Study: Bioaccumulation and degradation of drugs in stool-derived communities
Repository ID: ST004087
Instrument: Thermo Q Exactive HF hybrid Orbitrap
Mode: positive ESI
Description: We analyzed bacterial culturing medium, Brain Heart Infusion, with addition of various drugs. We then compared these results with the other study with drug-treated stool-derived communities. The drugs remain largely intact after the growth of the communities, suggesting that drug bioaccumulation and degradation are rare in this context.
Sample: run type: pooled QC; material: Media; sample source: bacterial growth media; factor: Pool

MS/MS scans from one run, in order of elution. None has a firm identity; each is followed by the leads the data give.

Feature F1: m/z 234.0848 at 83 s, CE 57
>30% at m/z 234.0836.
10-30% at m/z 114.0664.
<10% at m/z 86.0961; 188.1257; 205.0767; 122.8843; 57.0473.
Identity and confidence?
Low-mass fragments fit 114.0664 C4H8N3O+, 86.0961 C5H12N+. Candidate ion formulas, none certain: C9H13N3NaO3+, score 0.11. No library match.

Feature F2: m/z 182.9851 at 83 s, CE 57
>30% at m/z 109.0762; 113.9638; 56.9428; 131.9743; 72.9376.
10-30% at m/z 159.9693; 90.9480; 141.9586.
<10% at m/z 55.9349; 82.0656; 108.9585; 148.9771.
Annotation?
Likely inorganic or metal-containing ion. (p = 0.80)

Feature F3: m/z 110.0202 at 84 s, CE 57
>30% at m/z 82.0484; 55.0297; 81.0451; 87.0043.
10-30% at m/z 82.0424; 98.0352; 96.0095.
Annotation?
Probably not a sample metabolite as such: magnesium adduct ion, MgC2H4N3O+. A better scan would help confirm this. (p = 0.90)

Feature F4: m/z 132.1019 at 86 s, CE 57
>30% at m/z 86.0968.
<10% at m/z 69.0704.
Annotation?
Likely formula C6H13NO2 ([M+H]+, ion C6H14NO2+). Class: Carboxylic acids and derivatives. (p = 0.80).
Peaks:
m/z 69.0704 C5H9+ (CH5NO2 lost)
m/z 86.0968 C5H12N+ (CH2O2 lost)
Candidates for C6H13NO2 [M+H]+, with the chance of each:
Norleucine, CCCCC(N)C(=O)O (0.30)
Leucine, CC(C)CC(N)C(=O)O (0.12)
Isoleucine, CCC(C)C(N)C(=O)O (0.04)
other (0.54)

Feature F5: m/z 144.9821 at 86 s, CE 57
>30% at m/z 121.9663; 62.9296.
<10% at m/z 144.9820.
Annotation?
Likely inorganic or metal-containing ion. (p = 0.65)

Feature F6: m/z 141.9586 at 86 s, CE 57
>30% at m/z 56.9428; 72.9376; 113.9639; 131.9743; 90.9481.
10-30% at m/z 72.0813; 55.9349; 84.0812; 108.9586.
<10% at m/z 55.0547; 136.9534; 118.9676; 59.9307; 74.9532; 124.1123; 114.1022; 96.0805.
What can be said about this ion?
Likely inorganic or metal-containing ion. (p = 0.80)

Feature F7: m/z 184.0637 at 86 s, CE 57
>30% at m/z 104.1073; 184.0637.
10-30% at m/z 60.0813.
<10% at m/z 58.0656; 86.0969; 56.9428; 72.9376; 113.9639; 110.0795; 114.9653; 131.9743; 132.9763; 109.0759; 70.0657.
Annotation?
[M+H]+ of C5H13NO4S, probably choline sulfate, C[N+](C)(C)CCOS(=O)(=O)[O-]. Class: Organic sulfuric acids and derivatives. (p = 0.82).
Peaks:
m/z 58.0656 C3H8N+ dimethyliminium
m/z 60.0813 C3H10N+ protonated trimethylamine
m/z 86.0969 C5H12N+ (H2O4S lost)
m/z 104.1073 C5H14NO+ choline
m/z 184.0637 C5H14NO4S+ precursor
Candidates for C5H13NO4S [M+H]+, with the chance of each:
choline sulfate, C[N+](C)(C)CCOS(=O)(=O)[O-] (0.82)
other (0.18)

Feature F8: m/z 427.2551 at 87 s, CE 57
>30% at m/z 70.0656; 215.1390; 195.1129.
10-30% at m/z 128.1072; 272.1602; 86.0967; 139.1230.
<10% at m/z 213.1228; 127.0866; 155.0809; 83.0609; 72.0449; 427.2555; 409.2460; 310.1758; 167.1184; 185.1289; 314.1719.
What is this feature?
Likely formula C20H34N4O6 ([M+H]+, ion C20H35N4O6+). Class: Polypeptides. (p = 0.89).
Peaks:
m/z 70.0656 C4H8N+
m/z 72.0449 C3H6NO+
m/z 83.0609 C4H7N2+
m/z 86.0967 C5H12N+
m/z 127.0866 C6H11N2O+
m/z 128.1072 C7H14NO+
m/z 139.1230 C8H15N2+
m/z 155.0809 C7H11N2O2+
m/z 167.1184 C9H15N2O+
m/z 195.1129 C10H15N2O2+
m/z 213.1228 C10H17N2O3+
m/z 215.1390 C10H19N2O3+
m/z 272.1602 C12H22N3O4+ (C8H13NO2 lost)
m/z 310.1758 C15H24N3O4+ (C5H11NO2 lost)
m/z 409.2460 C20H33N4O5+ (H2O lost)
m/z 427.2555 C20H35N4O6+ precursor
Candidates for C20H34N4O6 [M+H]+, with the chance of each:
CC(=O)NC(CC(C)C)C(=O)NCC(=O)N1CCCC1C(=O)NC(C(=O)O)C(C)C (in silico) (0.12)
other (0.88)

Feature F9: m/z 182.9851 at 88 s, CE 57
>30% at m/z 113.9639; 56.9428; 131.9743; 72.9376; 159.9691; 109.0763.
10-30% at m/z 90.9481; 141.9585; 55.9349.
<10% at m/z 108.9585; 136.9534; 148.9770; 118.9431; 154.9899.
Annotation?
Likely inorganic or metal-containing ion. (p = 0.80)

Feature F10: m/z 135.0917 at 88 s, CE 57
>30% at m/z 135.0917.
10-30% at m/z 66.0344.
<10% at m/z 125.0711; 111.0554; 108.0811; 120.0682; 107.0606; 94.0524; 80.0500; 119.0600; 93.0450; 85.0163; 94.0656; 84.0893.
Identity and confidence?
Likely formula C8H10N2 ([M+H]+, ion C8H11N2+). (p = 0.82).
Peaks:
m/z 66.0344 C4H4N+ (C4H7N lost)
m/z 80.0500 C5H6N+ (C3H5N lost)
m/z 93.0450 C5H5N2+ (C3H6 lost)
m/z 94.0524 C5H6N2+•
m/z 94.0656 C6H8N+ (C2H3N lost)
m/z 107.0606 C6H7N2+ (C2H4 lost)
m/z 108.0811 C7H10N+ (HCN lost)
m/z 119.0600 C7H7N2+ (CH4 lost)
m/z 120.0682 C7H8N2+•
m/z 135.0917 C8H11N2+ precursor
Candidates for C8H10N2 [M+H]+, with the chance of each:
5,6,7,8-tetrahydroquinoxaline, c1cnc2c(n1)CCCC2 (0.13)
2-Allyl-6-methylpyrazine, C=CCc1cncc(C)n1 (0.06)
other (0.81)

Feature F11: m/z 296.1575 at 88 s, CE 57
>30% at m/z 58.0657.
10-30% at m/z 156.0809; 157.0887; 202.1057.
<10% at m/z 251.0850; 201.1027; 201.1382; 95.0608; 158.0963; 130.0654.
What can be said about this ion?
Low-mass fragments fit 58.0657 C3H8N+. No formula scored well. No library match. The spectrum may be mixed.

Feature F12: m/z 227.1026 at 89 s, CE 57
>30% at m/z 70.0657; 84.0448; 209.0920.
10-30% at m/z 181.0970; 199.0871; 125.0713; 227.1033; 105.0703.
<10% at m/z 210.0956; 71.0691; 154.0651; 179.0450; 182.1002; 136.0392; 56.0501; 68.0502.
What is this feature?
Tentatively Cyclo(Pro-Glu), O=C(O)CCC1NC(=O)C2CCCN2C1=O or a related isomer (C10H14N2O4, [M+H]+). Class: Carboxylic acids and derivatives. (p = 0.57).
Peaks:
m/z 70.0657 C4H8N+ (C6H7NO4 lost)
m/z 84.0448 C4H6NO+ (C6H9NO3 lost)
m/z 105.0703 C8H9+ (C2H6N2O4 lost)
m/z 125.0713 C6H9N2O+ (C4H6O3 lost)
m/z 179.0450 C8H7N2O3+ (C2H8O lost)
m/z 181.0970 C9H13N2O2+ (CH2O2 lost)
m/z 209.0920 C10H13N2O3+ (H2O lost)
m/z 227.1033 C10H15N2O4+ precursor
Candidates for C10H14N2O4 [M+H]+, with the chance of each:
Cyclo(Pro-Glu), O=C(O)CCC1NC(=O)C2CCCN2C1=O (0.57)
CC(C(=O)O)N1CC(=O)N2CCCC2C1=O (0.03)
other (0.40)

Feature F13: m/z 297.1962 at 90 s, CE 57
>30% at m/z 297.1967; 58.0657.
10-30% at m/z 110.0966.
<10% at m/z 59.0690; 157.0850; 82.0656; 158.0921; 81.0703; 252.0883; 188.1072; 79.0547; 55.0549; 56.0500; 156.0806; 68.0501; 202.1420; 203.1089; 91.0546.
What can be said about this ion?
[M+H]+ of C19H24N2O, probably Palonosetron, O=C1c2cccc3c2C(CCC3)CN1C1CN2CCC1CC2. (p = 0.78).
Peaks:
m/z 55.0549 C4H7+
m/z 56.0500 C3H6N+
m/z 58.0657 C3H8N+
m/z 68.0501 C4H6N+
m/z 79.0547 C6H7+
m/z 81.0703 C6H9+
m/z 82.0656 C5H8N+
m/z 110.0966 C7H12N+ from *C1CN2CCC1CC2
m/z 156.0806 C11H10N+ (C8H15NO lost)
m/z 188.1072 C12H14NO+ from *N1CC2CCCc3cccc(c32)C1=O
m/z 297.1967 C19H25N2O+ precursor
Candidates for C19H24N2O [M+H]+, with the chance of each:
Palonosetron, O=C1c2cccc3c2C(CCC3)CN1C1CN2CCC1CC2 (0.78)
O=C1Cc2cccc3c2C(CCC3)N1C1CN2CCC1CC2 (0.07)
other (0.15)

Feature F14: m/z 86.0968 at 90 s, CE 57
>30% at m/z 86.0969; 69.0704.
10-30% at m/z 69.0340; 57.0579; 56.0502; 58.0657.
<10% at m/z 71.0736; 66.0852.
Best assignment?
Likely formula C5H11N ([M+H]+, ion C5H12N+). (p = 0.78).
Peaks:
m/z 56.0502 C3H6N+ (C2H6 lost)
m/z 58.0657 C3H8N+ (C2H4 lost)
m/z 69.0704 C5H9+ (NH3 lost)
m/z 86.0969 C5H12N+ precursor
Candidates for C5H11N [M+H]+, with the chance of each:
pentan-2-imine, CCCC(C)=N (0.15)
Piperidine, C1CCNCC1 (0.10)
other (0.75)

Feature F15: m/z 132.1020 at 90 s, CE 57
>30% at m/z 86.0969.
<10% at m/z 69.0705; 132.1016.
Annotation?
Likely formula C6H13NO2 ([M+H]+, ion C6H14NO2+). Class: Carboxylic acids and derivatives. (p = 0.85).
Peaks:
m/z 69.0705 C5H9+ (CH5NO2 lost)
m/z 86.0969 C5H12N+ (CH2O2 lost)
m/z 132.1016 C6H14NO2+ precursor
Candidates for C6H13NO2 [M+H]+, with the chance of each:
Norleucine, CCCCC(N)C(=O)O (0.30)
Leucine, CC(C)CC(N)C(=O)O (0.10)
other (0.60)

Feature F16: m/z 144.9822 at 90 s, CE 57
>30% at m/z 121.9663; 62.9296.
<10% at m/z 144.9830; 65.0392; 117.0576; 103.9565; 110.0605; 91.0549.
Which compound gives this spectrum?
Likely inorganic or metal-containing ion. A better scan would help confirm this. (p = 0.78)

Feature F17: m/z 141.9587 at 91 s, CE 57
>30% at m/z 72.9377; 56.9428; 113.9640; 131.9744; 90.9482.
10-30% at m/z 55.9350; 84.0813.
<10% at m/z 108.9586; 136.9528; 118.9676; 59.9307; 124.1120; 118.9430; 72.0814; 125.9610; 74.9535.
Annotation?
Likely inorganic or metal-containing ion. (p = 0.80)

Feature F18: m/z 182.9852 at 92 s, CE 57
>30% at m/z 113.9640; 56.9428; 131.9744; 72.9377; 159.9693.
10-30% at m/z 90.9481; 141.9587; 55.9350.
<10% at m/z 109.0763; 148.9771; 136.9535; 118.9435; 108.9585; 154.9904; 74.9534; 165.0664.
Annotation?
Likely inorganic or metal-containing ion. (p = 0.80)

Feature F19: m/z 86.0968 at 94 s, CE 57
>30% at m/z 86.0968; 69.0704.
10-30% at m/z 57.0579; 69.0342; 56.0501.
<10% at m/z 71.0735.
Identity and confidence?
Neutral losses: NH3 to 69.0704. Low-mass fragments fit 69.0704 C5H9+. No formula scored well. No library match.

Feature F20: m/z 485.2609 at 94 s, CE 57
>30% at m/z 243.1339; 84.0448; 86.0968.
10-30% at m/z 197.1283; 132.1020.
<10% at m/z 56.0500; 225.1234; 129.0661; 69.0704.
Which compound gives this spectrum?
Tentative composition C22H37N4O8+. Class: Carboxylic acids and derivatives. (p = 0.90).
Peaks:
m/z 56.0500 C3H6N+
m/z 84.0448 C4H6NO+
m/z 86.0968 C5H12N+
m/z 129.0661 C5H9N2O2+
m/z 132.1020 C6H14NO2+
m/z 197.1283 C10H17N2O2+
m/z 225.1234 C11H17N2O3+
m/z 243.1339 C11H19N2O4+

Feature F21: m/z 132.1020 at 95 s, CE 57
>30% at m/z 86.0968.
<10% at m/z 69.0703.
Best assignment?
Likely formula C6H13NO2 ([M+H]+, ion C6H14NO2+). Class: Carboxylic acids and derivatives. (p = 0.86).
Peaks:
m/z 69.0703 C5H9+ (CH5NO2 lost)
m/z 86.0968 C5H12N+ (CH2O2 lost)
Candidates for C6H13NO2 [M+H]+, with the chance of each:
Norleucine, CCCCC(N)C(=O)O (0.30)
Leucine, CC(C)CC(N)C(=O)O (0.13)
Isoleucine, CCC(C)C(N)C(=O)O (0.04)
other (0.53)

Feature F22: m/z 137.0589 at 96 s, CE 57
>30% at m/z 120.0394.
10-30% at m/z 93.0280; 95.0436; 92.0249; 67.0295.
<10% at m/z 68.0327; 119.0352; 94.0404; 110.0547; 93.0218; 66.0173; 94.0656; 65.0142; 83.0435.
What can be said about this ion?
Low-mass fragments fit 94.0404 C4H4N3+, 92.0249 C4H2N3+, 67.0295 C3H3N2+. No formula scored well. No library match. The spectrum may be mixed.

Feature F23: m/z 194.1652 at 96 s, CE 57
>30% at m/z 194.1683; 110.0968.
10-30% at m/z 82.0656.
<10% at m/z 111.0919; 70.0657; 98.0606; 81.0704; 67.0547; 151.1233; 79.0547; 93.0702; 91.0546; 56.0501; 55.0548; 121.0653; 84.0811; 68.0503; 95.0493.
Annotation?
Candidate ion formulas, none certain: C11H20N3+, score 0.87. The first would be C11H19N3 as [M+H]+. Under C11H20N3+: main product ions: 151.1233 C9H15N2+, 111.0919 C6H11N2+, 110.0968 C7H12N+, 93.0702 C7H9+, 82.0656 C5H8N+, 81.0704 C6H9+, 79.0547 C6H7+, 70.0657 C4H8N+, 67.0547 C5H7+. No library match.

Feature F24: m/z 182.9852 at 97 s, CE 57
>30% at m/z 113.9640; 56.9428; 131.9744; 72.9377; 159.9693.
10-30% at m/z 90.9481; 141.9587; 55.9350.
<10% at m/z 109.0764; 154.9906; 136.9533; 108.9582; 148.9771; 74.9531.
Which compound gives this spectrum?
Likely inorganic or metal-containing ion. (p = 0.80)

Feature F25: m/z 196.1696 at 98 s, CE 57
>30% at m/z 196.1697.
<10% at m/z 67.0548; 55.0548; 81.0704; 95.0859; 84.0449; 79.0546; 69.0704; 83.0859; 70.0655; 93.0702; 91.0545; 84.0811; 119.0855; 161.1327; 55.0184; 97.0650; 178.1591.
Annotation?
Likely formula C12H21NO ([M+H]+, ion C12H22NO+). (p = 0.75).
Peaks:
m/z 55.0184 C3H3O+ (C9H19N lost)
m/z 55.0548 C4H7+ (C8H15NO lost)
m/z 67.0548 C5H7+ (C7H15NO lost)
m/z 69.0704 C5H9+ (C7H13NO lost)
m/z 70.0655 C4H8N+ (C8H14O lost)
m/z 79.0546 C6H7+ (C6H15NO lost)
m/z 81.0704 C6H9+ (C6H13NO lost)
m/z 83.0859 C6H11+ (C6H11NO lost)
m/z 84.0449 C4H6NO+ (C8H16 lost)
m/z 84.0811 C5H10N+ (C7H12O lost)
m/z 91.0545 C7H7+ (C5H15NO lost)
m/z 93.0702 C7H9+ (C5H13NO lost)
m/z 95.0859 C7H11+ (C5H11NO lost)
m/z 97.0650 C6H9O+ (C6H13N lost)
m/z 119.0855 C9H11+ (C3H11NO lost)
m/z 161.1327 C12H17+ (H2O + NH3 lost)
m/z 178.1591 C12H20N+ (H2O lost)
m/z 196.1697 C12H22NO+ precursor
Candidates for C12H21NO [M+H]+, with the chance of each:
5-[(E)-oct-1-enyl]pyrrolidin-2-one, CCCCCCC=CC1CCC(=O)N1 (0.16)
other (0.84)
